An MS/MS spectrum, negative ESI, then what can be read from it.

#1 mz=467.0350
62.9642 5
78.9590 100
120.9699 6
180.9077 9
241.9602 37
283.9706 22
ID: Likely Cdp-ethanolamine, NCCOP(=O)(O)OP(=O)(O)OCC1OC(n2ccc(N)nc2=O)C(O)C1O (C11H20N4O11P2, [M+Na-2H]-). Likely class: Pyrimidine nucleotides. Another ion of the same compound would help confirm this. Estimated probability 0.76. tR 475 s. Energy setting: 77.
Fragment ions: m/z 78.9590 O3P- metaphosphate; m/z 120.9699 C2H2O4P-

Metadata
Sample origin: Mus musculus
Acquired on: Thermo orbitrap exploris 240
Material: differentiated brown adipocytes
Genotype: control (empty vector)
Treatment: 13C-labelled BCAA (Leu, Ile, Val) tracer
Time: 24 h
This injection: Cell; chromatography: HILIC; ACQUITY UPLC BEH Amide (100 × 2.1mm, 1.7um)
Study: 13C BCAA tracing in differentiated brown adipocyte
